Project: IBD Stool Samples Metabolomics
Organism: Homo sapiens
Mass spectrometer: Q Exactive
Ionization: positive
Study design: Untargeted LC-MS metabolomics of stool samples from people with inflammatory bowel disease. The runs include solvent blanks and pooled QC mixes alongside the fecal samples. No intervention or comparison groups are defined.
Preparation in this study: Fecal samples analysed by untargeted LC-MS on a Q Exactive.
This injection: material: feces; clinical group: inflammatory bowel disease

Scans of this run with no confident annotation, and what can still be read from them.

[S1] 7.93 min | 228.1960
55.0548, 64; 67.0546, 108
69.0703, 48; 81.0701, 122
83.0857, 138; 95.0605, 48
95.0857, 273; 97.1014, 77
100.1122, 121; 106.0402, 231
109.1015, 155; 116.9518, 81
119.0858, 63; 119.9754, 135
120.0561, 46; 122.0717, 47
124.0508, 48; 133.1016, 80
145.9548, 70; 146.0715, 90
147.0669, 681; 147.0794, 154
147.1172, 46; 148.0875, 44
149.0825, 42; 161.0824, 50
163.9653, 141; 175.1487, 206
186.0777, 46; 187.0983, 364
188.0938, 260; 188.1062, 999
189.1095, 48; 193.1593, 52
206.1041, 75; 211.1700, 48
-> Likely formula C13H25NO2 ([M+H]+, ion C13H26NO2+). Some main peaks are unassigned, so the spectrum may be mixed.

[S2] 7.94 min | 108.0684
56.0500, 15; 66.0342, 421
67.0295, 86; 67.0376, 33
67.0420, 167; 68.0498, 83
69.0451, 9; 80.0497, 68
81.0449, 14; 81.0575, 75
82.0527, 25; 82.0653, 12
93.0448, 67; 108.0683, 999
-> Neutral losses: HCN to 81.0575. Low-mass fragments fit 93.0448 C5H5N2+, 80.0497 C5H6N+, 68.0498 C4H6N+, 67.0295 C3H3N2+, 66.0342 C4H4N+. Formula: undetermined. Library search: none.

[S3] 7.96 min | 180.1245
56.0500, 93 C3H6N+ loss of C5H8N4; 59.0609, 80 C2H7N2+ loss of C6H7N3
68.0499, 81 C4H6N+ loss of C4H8N4; 70.0656, 132 C4H8N+ loss of C4H6N4
81.0449, 270 C4H5N2+ loss of C4H9N3; 83.0605, 116 C4H7N2+ loss of C4H7N3
85.0762, 75 C4H9N2+ loss of C4H5N3; 95.0604, 365 C5H7N2+ loss of C3H7N3
96.0557, 128 C4H6N3+ loss of C4H8N2; 97.0762, 236 C5H9N2+ loss of C3H5N3
99.0554, 108; 109.0763, 94 C6H9N2+ loss of C2H5N3
110.0715, 175 C5H8N3+ loss of C3H6N2; 111.0919, 143 C6H11N2+ loss of C2H3N3
112.0871, 203 C5H10N3+ loss of C3H4N2; 116.9722, 285
120.0561, 83 C6H6N3+ loss of C2H8N2; 121.0764, 106 C7H9N2+ loss of CH5N3
122.0716, 214 C6H8N3+ loss of C2H6N2; 123.0805, 108
123.0920, 175 C7H11N2+ loss of CH3N3; 124.0872, 98 C6H10N3+ loss of C2H4N2
135.1171, 130; 136.0875, 138 C7H10N3+ loss of CH4N2
137.0827, 999 C6H9N4+ loss of C2H5N; 138.0667, 84
138.0860, 165; 138.1030, 294 C7H12N3+ loss of CH2N2
139.0619, 135; 139.0983, 252 C6H11N4+ loss of C2H3N
139.9884, 243; 161.0824, 101
162.1027, 87; 163.0980, 93 C8H11N4+ loss of NH3
164.1186, 169; 180.1249, 251 precursor
-> Best ion formula, uncertain: C8H14N5+.

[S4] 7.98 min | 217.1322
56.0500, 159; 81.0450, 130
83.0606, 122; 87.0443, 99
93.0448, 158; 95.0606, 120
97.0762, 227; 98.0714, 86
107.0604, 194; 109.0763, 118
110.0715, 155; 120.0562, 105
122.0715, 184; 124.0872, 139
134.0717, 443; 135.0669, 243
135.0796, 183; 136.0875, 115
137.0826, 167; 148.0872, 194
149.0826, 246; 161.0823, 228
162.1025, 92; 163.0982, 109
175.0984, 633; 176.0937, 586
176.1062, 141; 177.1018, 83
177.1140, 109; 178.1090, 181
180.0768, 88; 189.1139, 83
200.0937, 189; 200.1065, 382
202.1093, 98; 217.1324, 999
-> Neutral losses: NH3 to 200.1065. Low-mass fragments fit 163.0982 C8H11N4+, 162.1025 C9H12N3+, 161.0823 C8H9N4+, 149.0826 C7H9N4+, 148.0872 C8H10N3+, 109.0763 C6H9N2+, 107.0604 C6H7N2+, 97.0762 C5H9N2+, 95.0606 C5H7N2+, 93.0448 C5H5N2+, 83.0606 C4H7N2+, 81.0450 C4H5N2+, 56.0500 C3H6N+. Formula: undetermined. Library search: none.

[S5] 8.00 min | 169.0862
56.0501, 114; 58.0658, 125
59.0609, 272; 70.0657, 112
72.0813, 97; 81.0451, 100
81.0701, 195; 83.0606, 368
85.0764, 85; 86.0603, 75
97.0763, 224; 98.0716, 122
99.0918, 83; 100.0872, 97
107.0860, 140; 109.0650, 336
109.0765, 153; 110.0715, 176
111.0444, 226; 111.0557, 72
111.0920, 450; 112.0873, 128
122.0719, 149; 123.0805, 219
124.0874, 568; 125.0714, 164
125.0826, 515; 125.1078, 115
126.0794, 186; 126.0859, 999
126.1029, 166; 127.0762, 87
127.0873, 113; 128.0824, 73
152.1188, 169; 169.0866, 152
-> Neutral losses: HNCO to 126.0794, CH2O2 to 123.0805, C2H4O2 to 109.0650. Low-mass fragments fit 128.0824 C5H10N3O+, 127.0762 C7H11O2+, 125.0714 C6H9N2O+, 124.0874 C6H10N3+, 123.0805 C8H11O+, 122.0719 C6H8N3+, 112.0873 C5H10N3+, 111.0920 C6H11N2+, 111.0557 C5H7N2O+, 111.0444 C6H7O2+, 110.0715 C5H8N3+, 109.0765 C6H9N2+, 109.0650 C7H9O+, 107.0860 C8H11+, 100.0872 C4H10N3+, 99.0918 C5H11N2+, 98.0716 C4H8N3+, 97.0763 C5H9N2+, 81.0701 C6H9+, 59.0609 C2H7N2+, 58.0658 C3H8N+. Often a marker: 110.0715 (histidine immonium); isomers are possible. Formula: undetermined. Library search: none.

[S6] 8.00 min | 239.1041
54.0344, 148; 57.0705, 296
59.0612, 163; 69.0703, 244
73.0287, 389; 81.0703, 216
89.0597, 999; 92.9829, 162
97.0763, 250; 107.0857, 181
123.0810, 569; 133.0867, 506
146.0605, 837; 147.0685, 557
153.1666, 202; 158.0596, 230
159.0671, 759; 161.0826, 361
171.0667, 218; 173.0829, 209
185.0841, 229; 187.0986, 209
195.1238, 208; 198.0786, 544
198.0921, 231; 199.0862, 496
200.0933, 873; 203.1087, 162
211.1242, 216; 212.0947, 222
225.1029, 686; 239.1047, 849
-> Low-mass fragments fit 173.0829 C9H9N4+, 171.0667 C9H7N4+, 159.0671 C8H7N4+, 133.0867 C6H13O3+, 123.0810 C8H11O+, 107.0857 C8H11+, 97.0763 C5H9N2+, 89.0597 C4H9O2+, 81.0703 C6H9+, 73.0287 C3H5O2+, 69.0703 C5H9+, 57.0705 C4H9+, 54.0344 C3H4N+. Often a marker: 133.0867 (polyethylene glycol unit), 89.0597 (polyethylene glycol unit); isomers are possible. Formula: undetermined. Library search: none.

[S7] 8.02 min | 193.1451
56.0500, 84 C3H6N+ loss of C7H11N3; 58.0657, 97 C3H8N+ loss of C7H9N3
59.0610, 107 C2H7N2+ loss of C8H10N2; 60.0449, 94
67.0295, 104 C3H3N2+ loss of C7H14N2; 68.0499, 160 C4H6N+ loss of C6H11N3
70.0656, 98 C4H8N+ loss of C6H9N3; 83.0606, 129 C4H7N2+ loss of C6H10N2
85.0763, 105 C4H9N2+ loss of C6H8N2; 89.0598, 171
93.0702, 134 C7H9+ loss of C3H8N4; 95.0606, 107 C5H7N2+ loss of C5H10N2
97.0762, 111 C5H9N2+ loss of C5H8N2; 98.0715, 83 C4H8N3+ loss of C6H9N
108.0557, 92 C5H6N3+ loss of C5H11N; 109.0763, 184 C6H9N2+ loss of C4H8N2
110.0715, 224 C5H8N3+ loss of C5H9N; 111.0919, 238 C6H11N2+ loss of C4H6N2
112.0873, 231 C5H10N3+ loss of C5H7N; 119.0496, 120
122.0716, 81 C6H8N3+ loss of C4H9N; 124.0874, 129 C6H10N3+ loss of C4H7N
125.0826, 268 C5H9N4+ loss of C5H8; 134.0719, 145 C7H8N3+ loss of C3H9N
135.1172, 999; 136.0875, 405 C7H10N3+ loss of C3H7N
149.0826, 310 C7H9N4+ loss of C3H8; 150.1030, 219 C8H12N3+ loss of C2H5N
151.0982, 412 C7H11N4+ loss of C3H6; 152.0821, 102
152.1062, 83; 152.1187, 99 C8H14N3+ loss of C2H3N
153.1138, 104 C7H13N4+ loss of C3H4; 175.0983, 118
177.1137, 190; 193.1456, 225 precursor
-> Best ion formula, uncertain: C10H17N4+. The call may need more than this one scan.

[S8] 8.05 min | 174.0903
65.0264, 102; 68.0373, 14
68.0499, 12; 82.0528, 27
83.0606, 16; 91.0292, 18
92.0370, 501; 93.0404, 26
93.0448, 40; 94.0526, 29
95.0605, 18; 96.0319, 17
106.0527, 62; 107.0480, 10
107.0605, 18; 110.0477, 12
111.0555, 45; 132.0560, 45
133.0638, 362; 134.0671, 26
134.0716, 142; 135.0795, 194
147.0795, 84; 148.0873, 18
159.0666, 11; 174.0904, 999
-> Neutral losses: HCN to 147.0795. Low-mass fragments fit 134.0716 C7H8N3+, 132.0560 C7H6N3+. Formula: undetermined. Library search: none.

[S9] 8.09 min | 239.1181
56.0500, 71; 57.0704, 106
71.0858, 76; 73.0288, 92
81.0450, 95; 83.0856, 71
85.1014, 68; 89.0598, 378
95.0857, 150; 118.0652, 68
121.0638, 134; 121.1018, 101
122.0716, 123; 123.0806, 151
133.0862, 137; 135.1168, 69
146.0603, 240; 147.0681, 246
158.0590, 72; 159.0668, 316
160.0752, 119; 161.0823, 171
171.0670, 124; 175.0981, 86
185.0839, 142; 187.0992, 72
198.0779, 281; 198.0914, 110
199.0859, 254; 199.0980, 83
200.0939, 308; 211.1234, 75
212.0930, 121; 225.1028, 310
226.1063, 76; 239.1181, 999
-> Best ion formula, uncertain: C15H15N2O+. A better scan would help confirm this.

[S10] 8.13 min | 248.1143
73.9572, 22; 79.0544, 25
81.0701, 65 C6H9+ loss of C5H5N5O2; 85.0763, 30
95.0605, 90 C5H7N2+ loss of C6H7N3O2; 112.0872, 40 C5H10N3+ loss of C6H4N2O2
113.0421, 31; 120.0560, 65 C6H6N3+ loss of C5H8N2O2
124.0873, 59 C6H10N3+ loss of C5H4N2O2; 136.0876, 26
137.0827, 593 C6H9N4+ loss of C5H5NO2; 138.0861, 26
161.0824, 999 C8H9N4+ loss of C3H5NO2; 162.0795, 40
162.0858, 100; 165.0776, 104 C7H9N4O+ loss of C4H5NO
166.8891, 21; 167.9939, 65
170.7980, 21; 179.0931, 872 C8H11N4O+ loss of C3H3NO
180.0966, 77; 202.1094, 62 C10H12N5+ loss of CH2O2
205.1199, 41; 207.0882, 105 C9H11N4O2+ loss of C2H3N
214.0693, 29; 217.8782, 22
220.1195, 284 C10H14N5O+ loss of CO; 221.1233, 53
-> Best ion formula, uncertain: C11H14N5O2+.

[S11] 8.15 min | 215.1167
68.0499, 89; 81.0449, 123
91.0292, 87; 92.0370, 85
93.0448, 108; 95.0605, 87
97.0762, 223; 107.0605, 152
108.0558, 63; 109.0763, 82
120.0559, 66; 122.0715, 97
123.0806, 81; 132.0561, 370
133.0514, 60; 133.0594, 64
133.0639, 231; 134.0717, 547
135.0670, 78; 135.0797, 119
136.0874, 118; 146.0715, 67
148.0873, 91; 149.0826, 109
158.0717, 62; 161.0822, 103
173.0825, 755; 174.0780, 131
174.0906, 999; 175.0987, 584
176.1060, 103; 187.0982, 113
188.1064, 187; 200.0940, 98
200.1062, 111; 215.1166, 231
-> Neutral losses: HCN to 188.1064. Low-mass fragments fit 174.0780 C8H8N5+, 173.0825 C9H9N4+, 161.0822 C8H9N4+, 158.0717 C9H8N3+, 149.0826 C7H9N4+, 148.0873 C8H10N3+, 146.0715 C8H8N3+, 123.0806 C8H11O+, 109.0763 C6H9N2+, 107.0605 C6H7N2+, 97.0762 C5H9N2+, 95.0605 C5H7N2+, 93.0448 C5H5N2+, 91.0292 C5H3N2+, 81.0449 C4H5N2+, 68.0499 C4H6N+. Formula: undetermined. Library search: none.

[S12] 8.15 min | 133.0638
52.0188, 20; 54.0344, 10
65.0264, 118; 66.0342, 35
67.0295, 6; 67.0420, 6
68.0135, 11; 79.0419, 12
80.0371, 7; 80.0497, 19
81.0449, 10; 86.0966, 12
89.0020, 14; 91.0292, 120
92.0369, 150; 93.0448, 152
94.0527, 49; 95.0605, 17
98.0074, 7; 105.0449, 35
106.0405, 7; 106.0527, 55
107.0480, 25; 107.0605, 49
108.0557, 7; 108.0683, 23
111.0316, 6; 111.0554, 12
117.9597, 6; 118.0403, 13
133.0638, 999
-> Neutral losses: HCN to 106.0527. Low-mass fragments fit 118.0403 C6H4N3+, 105.0449 C6H5N2+, 93.0448 C5H5N2+, 91.0292 C5H3N2+, 86.0966 C5H12N+, 66.0342 C4H4N+. Formula: undetermined. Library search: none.

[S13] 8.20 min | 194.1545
58.0656, 149 C3H8N+ loss of C9H12O; 59.0609, 41
60.0449, 194 C2H6NO+ loss of C10H14; 70.0655, 50 C4H8N+ loss of C8H12O
72.0811, 55 C4H10N+ loss of C8H10O; 85.0762, 53
89.0598, 298; 93.0700, 210 C7H9+ loss of C5H11NO
97.0762, 45; 107.0858, 66 C8H11+ loss of C4H9NO
109.0763, 25; 109.1014, 66 C8H13+ loss of C4H7NO
110.0715, 94; 111.0920, 85
112.0871, 93; 114.1028, 27
124.0873, 91; 125.0827, 28
133.0863, 44; 135.0444, 409
135.1172, 871 C10H15+ loss of C2H5NO; 136.0874, 167
136.1206, 94; 137.1078, 33
138.1029, 36; 149.0826, 31
150.1028, 56; 151.0981, 60
152.0820, 35; 152.1186, 45
152.1436, 144 C10H18N+ loss of C2H2O; 153.1138, 95
167.1295, 29; 176.0822, 32
177.1140, 71; 194.1545, 999 precursor
-> Likely formula C12H19NO ([M+H]+, ion C12H20NO+). A better scan would help confirm this.

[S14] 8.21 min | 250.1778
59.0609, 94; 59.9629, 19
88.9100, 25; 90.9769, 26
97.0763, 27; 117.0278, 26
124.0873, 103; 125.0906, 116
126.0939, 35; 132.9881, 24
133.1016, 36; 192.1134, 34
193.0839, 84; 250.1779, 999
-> The ion is C13H25NNaO2+. Another ion of the same compound would help confirm this.

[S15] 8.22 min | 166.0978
56.0500, 25; 59.0609, 107 C2H7N2+ loss of C6H5NO
66.0342, 24; 67.0295, 20
70.0655, 24; 81.0450, 26
83.0606, 215 C4H7N2+ loss of C4H5NO; 97.0763, 22
107.0606, 239 C6H7N2+ loss of C2H5NO; 108.0639, 25
109.0763, 66 C6H9N2+ loss of C2H3NO; 111.0919, 24
120.0811, 27; 122.0716, 75 C6H8N3+ loss of C2H4O
123.0795, 20; 123.0921, 26
124.0396, 34; 124.0873, 999 C6H10N3+ loss of C2H2O
125.0714, 122 C6H9N2O+ loss of C2H3N; 125.0825, 856
126.0780, 41; 126.0858, 25
126.1028, 28; 138.1031, 26
148.0873, 333 C8H10N3+ loss of H2O; 149.0715, 37
149.0827, 53; 149.0905, 51
150.1029, 67; 166.0978, 389 precursor
-> Likely formula C8H11N3O ([M+H]+, ion C8H12N3O+).
Structure candidates for C8H11N3O [M+H]+, most likely first: 0.09 N-(2,5-dimethylpyrimidin-4-yl)acetamide, CC(=O)Nc1nc(C)ncc1C (in silico); 0.04 CC(=O)Nc1cnc(C)nc1C (in silico); 0.04 CC(=O)Nc1nc(C)cnc1C (in silico); 0.83 other

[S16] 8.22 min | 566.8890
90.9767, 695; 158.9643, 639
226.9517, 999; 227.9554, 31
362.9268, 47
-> Reads as inorganic or metal-containing ion.
